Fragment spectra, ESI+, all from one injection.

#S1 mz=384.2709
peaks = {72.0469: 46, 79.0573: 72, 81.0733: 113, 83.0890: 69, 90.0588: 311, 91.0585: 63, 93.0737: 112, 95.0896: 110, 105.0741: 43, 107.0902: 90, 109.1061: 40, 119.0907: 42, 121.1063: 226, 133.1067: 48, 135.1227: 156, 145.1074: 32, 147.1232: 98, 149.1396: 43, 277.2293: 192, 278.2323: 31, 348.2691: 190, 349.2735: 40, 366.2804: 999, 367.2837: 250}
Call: Ion formula probably C21H38NO5+. This scan alone may not settle the call. Much of the strong signal is not assigned to this ion. RT = 10.3 min

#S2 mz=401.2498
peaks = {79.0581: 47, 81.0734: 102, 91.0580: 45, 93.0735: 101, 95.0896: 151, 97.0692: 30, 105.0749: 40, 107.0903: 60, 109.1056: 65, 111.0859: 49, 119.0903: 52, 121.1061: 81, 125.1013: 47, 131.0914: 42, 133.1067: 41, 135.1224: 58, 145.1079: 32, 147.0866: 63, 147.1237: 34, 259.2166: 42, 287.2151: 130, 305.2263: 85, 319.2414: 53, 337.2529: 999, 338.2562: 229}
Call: Ion formula probably C21H37O7+. This scan alone may not settle the call. Much of the strong signal is not assigned to this ion. RT = 10.3 min

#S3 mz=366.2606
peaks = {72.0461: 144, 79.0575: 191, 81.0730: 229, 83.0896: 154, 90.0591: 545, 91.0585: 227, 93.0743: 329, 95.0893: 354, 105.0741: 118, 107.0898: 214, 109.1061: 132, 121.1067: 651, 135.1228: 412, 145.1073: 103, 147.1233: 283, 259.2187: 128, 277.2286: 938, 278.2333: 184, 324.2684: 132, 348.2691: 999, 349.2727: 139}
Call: Ion formula probably C21H36NO4+. This scan alone may not settle the call. Much of the strong signal is not assigned to this ion. RT = 10.3 min

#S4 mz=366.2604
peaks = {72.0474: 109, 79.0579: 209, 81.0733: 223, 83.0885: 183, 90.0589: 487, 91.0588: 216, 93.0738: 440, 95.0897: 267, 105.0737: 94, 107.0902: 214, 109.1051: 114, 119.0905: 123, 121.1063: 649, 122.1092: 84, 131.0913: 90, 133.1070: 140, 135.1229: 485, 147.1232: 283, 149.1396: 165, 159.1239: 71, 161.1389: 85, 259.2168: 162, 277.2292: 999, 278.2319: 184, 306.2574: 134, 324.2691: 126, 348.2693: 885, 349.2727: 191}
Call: Ion formula probably C21H36NO4+. This scan alone may not settle the call. Much of the strong signal is not assigned to this ion. RT = 10.3 min

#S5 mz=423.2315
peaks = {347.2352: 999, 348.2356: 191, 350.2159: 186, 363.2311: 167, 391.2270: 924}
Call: Ion formula probably C21H36NaO7+. This scan alone may not settle the call. RT = 10.3 min

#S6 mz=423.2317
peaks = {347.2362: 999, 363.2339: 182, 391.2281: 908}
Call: Ion formula probably C21H36NaO7+. This scan alone may not settle the call. RT = 10.3 min

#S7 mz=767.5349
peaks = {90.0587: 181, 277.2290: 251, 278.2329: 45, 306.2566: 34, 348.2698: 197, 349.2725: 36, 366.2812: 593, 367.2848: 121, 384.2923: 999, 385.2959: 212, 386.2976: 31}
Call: Ion formula probably C42H75N2O10+. This scan alone may not settle the call. RT = 10.3 min.
Peak formulas, by exact mass: 277.2290 = C17H29N2O+ | 348.2698 = C25H34N+ | 384.2923 = C25H38NO2+

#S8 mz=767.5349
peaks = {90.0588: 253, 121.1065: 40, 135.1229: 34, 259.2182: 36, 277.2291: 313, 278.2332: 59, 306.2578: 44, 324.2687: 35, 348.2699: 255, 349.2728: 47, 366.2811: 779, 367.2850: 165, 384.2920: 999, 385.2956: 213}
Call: Ion formula probably C42H75N2O10+. This scan alone may not settle the call. RT = 10.3 min.
Peak formulas, by exact mass: 277.2291 = C17H29N2O+ | 348.2699 = C25H34N+ | 366.2811 = C25H36NO+ | 384.2920 = C25H38NO2+

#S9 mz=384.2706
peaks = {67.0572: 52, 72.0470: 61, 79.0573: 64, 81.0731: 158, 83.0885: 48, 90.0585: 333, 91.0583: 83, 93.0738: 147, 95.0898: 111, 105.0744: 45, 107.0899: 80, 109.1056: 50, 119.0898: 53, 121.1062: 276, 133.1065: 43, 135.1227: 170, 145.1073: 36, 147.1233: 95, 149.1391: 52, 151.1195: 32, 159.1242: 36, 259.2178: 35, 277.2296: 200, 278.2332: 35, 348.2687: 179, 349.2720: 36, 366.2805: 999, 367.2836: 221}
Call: Ion formula probably C21H38NO5+. This scan alone may not settle the call. Much of the strong signal is not assigned to this ion. RT = 10.5 min

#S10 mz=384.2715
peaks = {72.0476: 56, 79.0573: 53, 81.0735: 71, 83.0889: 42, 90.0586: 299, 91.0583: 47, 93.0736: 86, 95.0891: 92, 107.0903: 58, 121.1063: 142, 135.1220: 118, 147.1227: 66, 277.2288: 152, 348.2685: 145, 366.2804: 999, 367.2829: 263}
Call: Ion formula probably C21H38NO5+. This scan alone may not settle the call. Much of the strong signal is not assigned to this ion. RT = 10.5 min

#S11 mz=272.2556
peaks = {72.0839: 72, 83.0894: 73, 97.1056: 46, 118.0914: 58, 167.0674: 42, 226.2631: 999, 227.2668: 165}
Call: Ion formula probably C16H34NO2+. This scan alone may not settle the call. Much of the strong signal is not assigned to this ion. RT = 10.5 min

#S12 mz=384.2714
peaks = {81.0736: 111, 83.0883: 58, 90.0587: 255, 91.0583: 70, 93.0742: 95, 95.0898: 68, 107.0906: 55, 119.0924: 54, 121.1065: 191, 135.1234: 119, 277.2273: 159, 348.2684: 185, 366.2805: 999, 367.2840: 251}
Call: Ion formula probably C21H38NO5+. This scan alone may not settle the call. Much of the strong signal is not assigned to this ion. RT = 10.6 min

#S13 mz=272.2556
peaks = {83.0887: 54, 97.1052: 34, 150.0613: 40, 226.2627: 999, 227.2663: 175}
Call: Ion formula probably C16H34NO2+. This scan alone may not settle the call. Much of the strong signal is not assigned to this ion. RT = 10.6 min

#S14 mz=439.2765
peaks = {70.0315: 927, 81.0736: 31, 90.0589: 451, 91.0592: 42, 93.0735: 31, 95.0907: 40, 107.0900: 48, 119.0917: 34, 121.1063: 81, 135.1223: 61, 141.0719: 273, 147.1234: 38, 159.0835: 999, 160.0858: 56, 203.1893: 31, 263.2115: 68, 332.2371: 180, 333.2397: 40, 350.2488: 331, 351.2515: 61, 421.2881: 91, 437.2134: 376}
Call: Ion formula probably C23H39N2O6+. This scan alone may not settle the call. Much of the strong signal is not assigned to this ion. RT = 10.6 min

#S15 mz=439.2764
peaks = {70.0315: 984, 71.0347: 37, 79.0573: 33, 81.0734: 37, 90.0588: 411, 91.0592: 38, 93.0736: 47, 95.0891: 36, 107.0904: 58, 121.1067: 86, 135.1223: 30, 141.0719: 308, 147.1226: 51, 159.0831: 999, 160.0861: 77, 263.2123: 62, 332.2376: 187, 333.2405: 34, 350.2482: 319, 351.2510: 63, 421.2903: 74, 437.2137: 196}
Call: Ion formula probably C23H39N2O6+. This scan alone may not settle the call. Much of the strong signal is not assigned to this ion. RT = 10.6 min

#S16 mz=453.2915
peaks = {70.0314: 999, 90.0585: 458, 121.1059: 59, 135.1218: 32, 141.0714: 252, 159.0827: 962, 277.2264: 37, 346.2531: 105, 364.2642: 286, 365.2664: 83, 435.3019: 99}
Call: Ion formula probably C24H41N2O6+. This scan alone may not settle the call. Much of the strong signal is not assigned to this ion. RT = 11.2 min

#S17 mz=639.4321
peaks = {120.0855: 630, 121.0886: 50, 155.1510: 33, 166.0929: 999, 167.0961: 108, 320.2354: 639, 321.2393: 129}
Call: The ion is C38H59N2O6+. This scan alone may not settle the call. RT = 11.4 min

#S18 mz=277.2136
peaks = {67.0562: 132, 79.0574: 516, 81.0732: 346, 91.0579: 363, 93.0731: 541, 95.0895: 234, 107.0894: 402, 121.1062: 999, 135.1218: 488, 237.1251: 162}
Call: Ion formula probably C18H29O2+. This scan alone may not settle the call. Much of the strong signal is not assigned to this ion. RT = 11.6 min

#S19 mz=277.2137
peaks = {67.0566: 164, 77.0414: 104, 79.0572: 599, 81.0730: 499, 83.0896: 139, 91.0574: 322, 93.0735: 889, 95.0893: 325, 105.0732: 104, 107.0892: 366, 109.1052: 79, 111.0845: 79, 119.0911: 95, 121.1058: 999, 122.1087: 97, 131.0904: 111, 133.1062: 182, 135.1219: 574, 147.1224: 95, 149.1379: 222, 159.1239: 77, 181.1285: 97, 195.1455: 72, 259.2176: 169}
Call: The ion is C18H29O2+. This scan alone may not settle the call. Much of the strong signal is not assigned to this ion. RT = 11.6 min

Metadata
Species: Burkholderia
MS platform: impact
Sample metadata: medium: LB; extract: solid-phase extraction; strain: Burkholderia cenocepacia J2315 hmgA variant; time: 48 h; genotype: hmgA variant
Title: Burkholderia trimethoprim LB
MassIVE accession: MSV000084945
